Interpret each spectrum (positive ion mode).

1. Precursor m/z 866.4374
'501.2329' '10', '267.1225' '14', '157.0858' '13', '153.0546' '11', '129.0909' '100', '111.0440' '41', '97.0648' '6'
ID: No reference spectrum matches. Formula: undetermined. By mass alone: 157.0858 C8H13O3+, 153.0546 C8H9O3+, 129.0909 C7H13O2+, 111.0440 C6H7O2+, 97.0648 C6H9O+. Elutes at 661 s.

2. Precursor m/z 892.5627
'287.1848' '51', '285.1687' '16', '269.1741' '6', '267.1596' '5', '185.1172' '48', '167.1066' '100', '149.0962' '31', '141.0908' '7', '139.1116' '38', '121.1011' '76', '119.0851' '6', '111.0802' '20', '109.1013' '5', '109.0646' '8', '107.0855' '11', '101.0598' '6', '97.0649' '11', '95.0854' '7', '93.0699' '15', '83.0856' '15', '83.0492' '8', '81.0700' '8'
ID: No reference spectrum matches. Formula: undetermined. By mass alone: 167.1066 C10H15O2+, 149.0962 C10H13O+, 141.0908 C8H13O2+, 139.1116 C9H15O+, 119.0851 C9H11+, 111.0802 C7H11O+, 109.1013 C8H13+, 109.0646 C7H9O+, 107.0855 C8H11+, 101.0598 C5H9O2+, 97.0649 C6H9O+, 95.0854 C7H11+, 93.0699 C7H9+, 83.0856 C6H11+, 83.0492 C5H7O+, 81.0700 C6H9+. Elutes at 650 s.

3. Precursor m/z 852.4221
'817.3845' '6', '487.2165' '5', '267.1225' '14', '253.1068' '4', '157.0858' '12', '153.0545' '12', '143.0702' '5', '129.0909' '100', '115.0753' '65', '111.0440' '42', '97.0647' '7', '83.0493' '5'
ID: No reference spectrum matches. Formula: undetermined. By mass alone: 157.0858 C8H13O3+, 153.0545 C8H9O3+, 143.0702 C7H11O3+, 129.0909 C7H13O2+, 115.0753 C6H11O2+, 111.0440 C6H7O2+, 97.0647 C6H9O+. Elutes at 655 s.

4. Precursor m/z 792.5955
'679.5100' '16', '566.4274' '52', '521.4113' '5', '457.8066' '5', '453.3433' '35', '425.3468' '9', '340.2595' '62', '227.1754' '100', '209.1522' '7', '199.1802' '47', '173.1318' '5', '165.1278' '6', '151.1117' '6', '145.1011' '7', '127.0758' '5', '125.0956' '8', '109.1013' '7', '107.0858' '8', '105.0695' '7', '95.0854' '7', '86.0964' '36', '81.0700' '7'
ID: Ion formula probably C42H78N7O7+. Estimated probability 0.61. Elutes at 674 s.
Possible structures for C42H77N7O7 [M+H]+ (probability): CC(C)CC1NC(=O)C(CC(C)C)NC(=O)C(CC(C)C)NC(=O)C(CC(C)C)NC(=O)C(CC(C)C)NC(=O)C(CC(C)C)NC(=O)C(CC(C)C)NC1=O (in silico) 14%; other 86%
Peaks: 679.5100 C36H67N6O6+ (loss of C6H11NO); 566.4274 C30H56N5O5+; 453.3433 C24H45N4O4+; 340.2595 C18H34N3O3+; 227.1754 C12H23N2O2+; 199.1802 C11H23N2O+; 173.1318 C13H17+; 165.1278 C11H17O+; 151.1117 C10H15O+; 127.0758 C7H11O2+; 125.0956 C8H13O+; 109.1013 C8H13+; 107.0858 C8H11+; 105.0695 C8H9+; 95.0854 C7H11+; 86.0964 C5H12N+; 81.0700 C6H9+

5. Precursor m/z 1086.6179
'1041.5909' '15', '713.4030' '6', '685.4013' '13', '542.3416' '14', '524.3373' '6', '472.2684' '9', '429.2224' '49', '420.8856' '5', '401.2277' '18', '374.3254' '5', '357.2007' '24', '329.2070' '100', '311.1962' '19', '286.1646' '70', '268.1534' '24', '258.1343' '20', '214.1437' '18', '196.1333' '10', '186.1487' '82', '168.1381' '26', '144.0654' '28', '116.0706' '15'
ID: C51H88N7O18+; most likely C51H84N6O18 as [M+NH4]+. No structure assigned. Estimated probability 0.71. Elutes at 681 s.
Peaks: 713.4030 C27H61N4O17+; 472.2684 C27H38NO6+; 401.2277 C19H33N2O7+; 374.3254 C21H44NO4+; 329.2070 C16H29N2O5+; 311.1962 C16H27N2O4+; 286.1646 C14H24NO5+; 268.1534 C14H22NO4+; 214.1437 C11H20NO3+; 196.1333 C11H18NO2+; 186.1487 C10H20NO2+; 168.1381 C10H18NO+; 144.0654 C6H10NO3+; 116.0706 C5H10NO2+

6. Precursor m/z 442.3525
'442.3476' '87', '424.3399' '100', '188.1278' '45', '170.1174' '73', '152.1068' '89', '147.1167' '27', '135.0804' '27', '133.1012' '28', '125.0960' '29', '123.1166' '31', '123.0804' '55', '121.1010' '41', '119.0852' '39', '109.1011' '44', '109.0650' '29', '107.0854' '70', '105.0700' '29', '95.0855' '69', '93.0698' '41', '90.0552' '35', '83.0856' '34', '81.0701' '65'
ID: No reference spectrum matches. Formula: undetermined. By mass alone: 170.1174 C9H16NO2+, 152.1068 C9H14NO+, 147.1167 C11H15+, 125.0960 C8H13O+, 123.1166 C9H15+, 119.0852 C9H11+, 109.1011 C8H13+, 109.0650 C7H9O+, 107.0854 C8H11+, 105.0700 C8H9+, 95.0855 C7H11+, 93.0698 C7H9+, 90.0552 C3H8NO2+, 83.0856 C6H11+, 81.0701 C6H9+. Elutes at 663 s.

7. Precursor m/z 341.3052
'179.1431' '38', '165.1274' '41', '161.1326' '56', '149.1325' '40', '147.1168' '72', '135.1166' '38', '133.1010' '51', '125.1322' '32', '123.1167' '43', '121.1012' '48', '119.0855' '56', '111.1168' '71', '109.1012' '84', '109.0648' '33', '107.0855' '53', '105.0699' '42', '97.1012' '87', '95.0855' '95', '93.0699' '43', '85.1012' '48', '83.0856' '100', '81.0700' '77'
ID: Ion formula C21H41O3+; adduct and structure open. A better scan would help confirm this. Estimated probability 0.98. Elutes at 652 s.
Peaks: 179.1431 C12H19O+ (loss of C9H22O2); 165.1274 C11H17O+ (loss of C10H24O2); 161.1326 C12H17+ (loss of C9H24O3); 149.1325 C11H17+ (loss of C10H24O3); 147.1168 C11H15+ (loss of C10H26O3); 135.1166 C10H15+; 125.1322 C9H17+; 123.1167 C9H15+; 119.0855 C9H11+; 111.1168 C8H15+; 109.1012 C8H13+; 109.0648 C7H9O+; 107.0855 C8H11+; 105.0699 C8H9+; 97.1012 C7H13+; 95.0855 C7H11+; 93.0699 C7H9+; 85.1012 C6H13+; 83.0856 C6H11+; 81.0700 C6H9+

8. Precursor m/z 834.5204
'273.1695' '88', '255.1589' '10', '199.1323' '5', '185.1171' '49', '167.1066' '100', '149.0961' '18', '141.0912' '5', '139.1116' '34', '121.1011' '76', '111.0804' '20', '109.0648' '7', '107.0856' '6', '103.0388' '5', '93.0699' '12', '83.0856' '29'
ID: C42H76NO15+; most likely C42H72O15 as [M+NH4]+. No structure assigned. Estimated probability 0.82. Elutes at 657 s.
Peaks: 273.1695 C14H25O5+; 255.1589 C14H23O4+; 199.1323 C11H19O3+; 185.1171 C10H17O3+; 167.1066 C10H15O2+; 149.0961 C10H13O+; 141.0912 C8H13O2+; 139.1116 C9H15O+; 111.0804 C7H11O+; 109.0648 C7H9O+; 107.0856 C8H11+; 103.0388 C4H7O3+; 93.0699 C7H9+; 83.0856 C6H11+

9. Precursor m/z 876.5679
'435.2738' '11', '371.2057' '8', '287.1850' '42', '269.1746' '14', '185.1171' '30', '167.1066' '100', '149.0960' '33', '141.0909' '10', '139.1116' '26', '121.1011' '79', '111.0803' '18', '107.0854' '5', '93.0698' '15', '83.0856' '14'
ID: Ion formula probably C45H82NO15+. Estimated probability 0.82. Elutes at 673 s.
Peaks: 435.2738 C25H39O6+; 371.2057 C19H31O7+; 287.1850 C15H27O5+; 269.1746 C15H25O4+; 185.1171 C10H17O3+; 167.1066 C10H15O2+; 149.0960 C10H13O+; 141.0909 C8H13O2+; 139.1116 C9H15O+; 111.0803 C7H11O+; 107.0854 C8H11+; 93.0698 C7H9+; 83.0856 C6H11+

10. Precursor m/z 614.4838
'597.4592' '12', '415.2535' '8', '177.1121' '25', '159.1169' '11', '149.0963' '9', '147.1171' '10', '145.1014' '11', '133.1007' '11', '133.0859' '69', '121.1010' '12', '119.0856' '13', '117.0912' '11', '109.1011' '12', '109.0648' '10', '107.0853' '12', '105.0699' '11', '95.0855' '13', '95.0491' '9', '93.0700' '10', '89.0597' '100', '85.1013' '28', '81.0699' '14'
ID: C31H68NO10+; most likely C31H64O10 as [M+NH4]+. No structure assigned. Class: Organooxygen compounds. Estimated probability 0.81. Elutes at 651 s.
Possible structures for C31H64O10 [M+NH4]+ (probability): CCCCCCCCCCCCCOCCOCCOCCOCCOCCOCCOCCOCCOCCO 18%; CC(C)CCCCCCCCCCOCCOCCOCCOCCOCCOCCOCCOCCOCCO 7%; other 75%
Peaks: 415.2535 C18H39O10+ (loss of C13H29N); 177.1121 C8H17O4+; 159.1169 C12H15+; 149.0963 C10H13O+; 147.1171 C11H15+; 119.0856 C9H11+; 117.0912 C6H13O2+; 109.1011 C8H13+; 109.0648 C7H9O+; 107.0853 C8H11+; 105.0699 C8H9+; 95.0855 C7H11+; 95.0491 C6H7O+; 93.0700 C7H9+; 89.0597 C4H9O2+; 85.1013 C6H13+; 81.0699 C6H9+

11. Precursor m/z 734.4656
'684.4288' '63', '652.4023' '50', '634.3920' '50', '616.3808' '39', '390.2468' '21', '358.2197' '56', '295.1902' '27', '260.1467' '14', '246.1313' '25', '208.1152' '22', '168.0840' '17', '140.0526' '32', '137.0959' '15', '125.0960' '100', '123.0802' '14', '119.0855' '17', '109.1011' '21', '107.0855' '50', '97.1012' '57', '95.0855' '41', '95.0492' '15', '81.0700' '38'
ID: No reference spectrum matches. Candidate ion formulas, none certain: C41H68NO8S+, score 0.09. By mass alone: 137.0959 C9H13O+, 125.0960 C8H13O+, 119.0855 C9H11+, 109.1011 C8H13+, 107.0855 C8H11+, 97.1012 C7H13+, 95.0855 C7H11+, 95.0492 C6H7O+, 81.0700 C6H9+. Elutes at 665 s.

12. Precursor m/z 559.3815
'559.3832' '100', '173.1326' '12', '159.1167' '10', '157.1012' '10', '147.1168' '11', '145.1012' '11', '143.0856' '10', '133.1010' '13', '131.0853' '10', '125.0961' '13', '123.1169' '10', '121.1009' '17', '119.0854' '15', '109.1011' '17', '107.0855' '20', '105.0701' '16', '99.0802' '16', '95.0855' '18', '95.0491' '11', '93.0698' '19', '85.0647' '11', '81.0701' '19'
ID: C28H56NaO9+; most likely C28H56O9 as [M+Na]+. No structure assigned. This ion alone may not settle the call. Estimated probability 0.81. Elutes at 664 s.
Peaks: 559.3832 precursor; 173.1326 C13H17+; 159.1167 C12H15+; 157.1012 C12H13+; 147.1168 C11H15+; 143.0856 C11H11+; 131.0853 C10H11+; 125.0961 C8H13O+; 123.1169 C9H15+; 119.0854 C9H11+; 109.1011 C8H13+; 107.0855 C8H11+; 105.0701 C8H9+; 99.0802 C6H11O+; 95.0855 C7H11+; 95.0491 C6H7O+; 93.0698 C7H9+; 85.0647 C5H9O+; 81.0701 C6H9+

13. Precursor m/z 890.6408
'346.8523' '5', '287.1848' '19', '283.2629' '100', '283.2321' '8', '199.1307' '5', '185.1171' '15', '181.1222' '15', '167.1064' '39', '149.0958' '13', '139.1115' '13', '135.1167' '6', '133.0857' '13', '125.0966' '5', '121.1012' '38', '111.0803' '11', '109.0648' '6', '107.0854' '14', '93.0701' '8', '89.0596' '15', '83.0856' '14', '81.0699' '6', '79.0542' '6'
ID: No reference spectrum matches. Formula: undetermined. By mass alone: 149.0958 C10H13O+, 139.1115 C9H15O+, 135.1167 C10H15+, 111.0803 C7H11O+, 109.0648 C7H9O+, 107.0854 C8H11+, 93.0701 C7H9+, 89.0596 C4H9O2+, 83.0856 C6H11+, 81.0699 C6H9+, 79.0542 C6H7+. Elutes at 682 s.

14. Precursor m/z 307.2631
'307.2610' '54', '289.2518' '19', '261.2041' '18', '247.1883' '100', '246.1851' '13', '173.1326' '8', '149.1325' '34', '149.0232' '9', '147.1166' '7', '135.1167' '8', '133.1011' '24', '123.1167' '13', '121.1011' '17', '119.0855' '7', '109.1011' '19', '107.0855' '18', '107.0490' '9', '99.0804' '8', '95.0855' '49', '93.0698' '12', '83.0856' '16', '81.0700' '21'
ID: C20H35O2+; most likely C20H34O2 as [M+H]+. No structure assigned. Estimated probability 0.79. Elutes at 655 s.
Peaks: 307.2610 precursor; 289.2518 C20H33O+ (loss of H2O); 149.1325 C11H17+ (loss of C9H18O2); 147.1166 C11H15+ (loss of C9H20O2); 135.1167 C10H15+ (loss of C10H20O2); 123.1167 C9H15+ (loss of C11H20O2); 119.0855 C9H11+ (loss of C11H24O2); 109.1011 C8H13+ (loss of C12H22O2); 107.0855 C8H11+; 107.0490 C7H7O+; 99.0804 C6H11O+; 95.0855 C7H11+; 93.0698 C7H9+; 83.0856 C6H11+; 81.0700 C6H9+

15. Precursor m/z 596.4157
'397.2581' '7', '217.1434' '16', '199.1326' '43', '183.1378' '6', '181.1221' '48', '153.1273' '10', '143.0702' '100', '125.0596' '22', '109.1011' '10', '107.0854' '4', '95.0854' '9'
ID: C33H58NO8+; most likely C33H54O8 as [M+NH4]+. No structure assigned. Estimated probability 0.86. Elutes at 671 s.
Peaks: 397.2581 C22H37O6+ (loss of C11H21NO2); 217.1434 C11H21O4+; 199.1326 C11H19O3+; 183.1378 C11H19O2+; 181.1221 C11H17O2+; 153.1273 C10H17O+; 143.0702 C7H11O3+; 125.0596 C7H9O2+; 109.1011 C8H13+; 107.0854 C8H11+; 95.0854 C7H11+

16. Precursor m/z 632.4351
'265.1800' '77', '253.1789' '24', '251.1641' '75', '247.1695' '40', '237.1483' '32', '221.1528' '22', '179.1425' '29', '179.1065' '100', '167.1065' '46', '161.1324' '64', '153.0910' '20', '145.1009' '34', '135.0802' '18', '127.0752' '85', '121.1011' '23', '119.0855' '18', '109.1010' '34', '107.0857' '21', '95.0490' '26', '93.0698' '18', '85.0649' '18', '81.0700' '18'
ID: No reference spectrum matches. Candidate ion formulas, none certain: C33H62NO10+, score 0.18. By mass alone: 161.1324 C12H17+, 153.0910 C9H13O2+, 127.0752 C7H11O2+, 119.0855 C9H11+, 109.1010 C8H13+, 107.0857 C8H11+, 95.0490 C6H7O+, 93.0698 C7H9+, 85.0649 C5H9O+, 81.0700 C6H9+. Elutes at 670 s.

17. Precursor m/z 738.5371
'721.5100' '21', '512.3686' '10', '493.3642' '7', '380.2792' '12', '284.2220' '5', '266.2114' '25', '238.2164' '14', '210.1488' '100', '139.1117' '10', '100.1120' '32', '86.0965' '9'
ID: Ion formula probably C39H72N5O8+. This ion alone may not settle the call. Estimated probability 0.76. Elutes at 685 s.
Peaks: 721.5100 C39H69N4O8+ (loss of NH3); 512.3686 C27H50N3O6+; 493.3642 C28H49N2O5+; 380.2792 C22H38NO4+; 284.2220 C16H30NO3+; 266.2114 C16H28NO2+; 238.2164 C15H28NO+; 210.1488 C12H20NO2+; 139.1117 C9H15O+; 100.1120 C6H14N+; 86.0965 C5H12N+

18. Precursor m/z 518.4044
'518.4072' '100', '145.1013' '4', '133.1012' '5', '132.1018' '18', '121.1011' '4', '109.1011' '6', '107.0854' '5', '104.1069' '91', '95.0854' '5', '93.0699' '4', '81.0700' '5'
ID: [M+H]+ of C28H55NO7; a weak lead is LDGCC 18:0, CCCCCCCCCCCCCCCCCC(=O)OCC(O)COC(OCC[N+](C)(C)C)C(=O)[O-] or something close to it. Estimated probability 0.55. Elutes at 653 s.
Peaks: 518.4072 precursor; 132.1018 C6H14NO2+; 109.1011 C8H13+; 107.0854 C8H11+; 104.1069 C5H14NO+; 95.0854 C7H11+; 93.0699 C7H9+; 81.0700 C6H9+

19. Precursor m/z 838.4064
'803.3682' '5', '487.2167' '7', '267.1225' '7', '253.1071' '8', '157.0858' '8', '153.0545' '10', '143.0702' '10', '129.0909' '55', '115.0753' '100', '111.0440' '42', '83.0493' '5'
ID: Ion formula probably C38H64NO19+. Estimated probability 0.56. Elutes at 650 s.
Peaks: 803.3682 C38H59O18+ (loss of H2O + NH3); 487.2167 C23H35O11+; 267.1225 C14H19O5+; 253.1071 C13H17O5+; 157.0858 C8H13O3+; 153.0545 C8H9O3+; 143.0702 C7H11O3+; 129.0909 C7H13O2+; 115.0753 C6H11O2+; 111.0440 C6H7O2+; 83.0493 C5H7O+

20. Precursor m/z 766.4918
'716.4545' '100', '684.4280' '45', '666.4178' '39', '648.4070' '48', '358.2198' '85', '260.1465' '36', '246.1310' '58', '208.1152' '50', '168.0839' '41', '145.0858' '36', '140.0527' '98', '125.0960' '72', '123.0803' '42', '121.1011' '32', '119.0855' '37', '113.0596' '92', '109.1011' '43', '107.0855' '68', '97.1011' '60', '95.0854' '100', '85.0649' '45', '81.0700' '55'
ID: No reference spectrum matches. Formula: undetermined. By mass alone: 125.0960 C8H13O+, 119.0855 C9H11+, 113.0596 C6H9O2+, 109.1011 C8H13+, 107.0855 C8H11+, 97.1011 C7H13+, 95.0854 C7H11+, 85.0649 C5H9O+, 81.0700 C6H9+. Elutes at 665 s.

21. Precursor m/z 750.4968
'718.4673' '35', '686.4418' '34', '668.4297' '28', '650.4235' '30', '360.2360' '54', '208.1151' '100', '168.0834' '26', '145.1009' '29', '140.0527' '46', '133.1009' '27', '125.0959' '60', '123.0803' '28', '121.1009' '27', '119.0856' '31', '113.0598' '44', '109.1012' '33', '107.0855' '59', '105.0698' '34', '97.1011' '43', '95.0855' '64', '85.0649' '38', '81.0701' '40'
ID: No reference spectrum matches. Formula: undetermined. By mass alone: 125.0959 C8H13O+, 119.0856 C9H11+, 113.0598 C6H9O2+, 109.1012 C8H13+, 107.0855 C8H11+, 105.0698 C8H9+, 97.1011 C7H13+, 95.0855 C7H11+, 85.0649 C5H9O+, 81.0701 C6H9+. Elutes at 686 s.

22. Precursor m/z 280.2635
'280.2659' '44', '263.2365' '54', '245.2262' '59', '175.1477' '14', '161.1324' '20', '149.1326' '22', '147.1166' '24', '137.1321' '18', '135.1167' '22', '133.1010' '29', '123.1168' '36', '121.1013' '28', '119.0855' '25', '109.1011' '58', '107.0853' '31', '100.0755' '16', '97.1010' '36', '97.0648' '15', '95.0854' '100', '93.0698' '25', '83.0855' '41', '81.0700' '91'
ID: Probably FA 18:2 amide, C18H33NO, as [M+H]+. Estimated probability 0.78. Elutes at 654 s.
Peaks: 280.2659 precursor; 263.2365 C18H31O+ (loss of NH3); 245.2262 C18H29+ (loss of H2O + NH3); 149.1326 C11H17+ (loss of C7H17NO); 147.1166 C11H15+ (loss of C7H19NO); 137.1321 C10H17+ (loss of C8H17NO); 135.1167 C10H15+ (loss of C8H19NO); 123.1168 C9H15+ (loss of C9H19NO); 119.0855 C9H11+ (loss of C9H23NO); 109.1011 C8H13+ (loss of C10H21NO); 107.0853 C8H11+ (loss of C10H23NO); 100.0755 C5H10NO+ (loss of C13H24); 97.1010 C7H13+ (loss of C11H21NO); 97.0648 C6H9O+ (loss of C12H25N); 95.0854 C7H11+ (loss of C11H23NO); 93.0698 C7H9+ (loss of C11H25NO); 83.0855 C6H11+ (loss of C12H23NO); 81.0700 C6H9+ (loss of C12H25NO)

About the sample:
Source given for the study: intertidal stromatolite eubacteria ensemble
Acquired on: Q Exactive
Extract: methanol (100%)
Site: S7
Material: pool water (dissolved organic matter)
Setting: stromatolite barrage pool
Method: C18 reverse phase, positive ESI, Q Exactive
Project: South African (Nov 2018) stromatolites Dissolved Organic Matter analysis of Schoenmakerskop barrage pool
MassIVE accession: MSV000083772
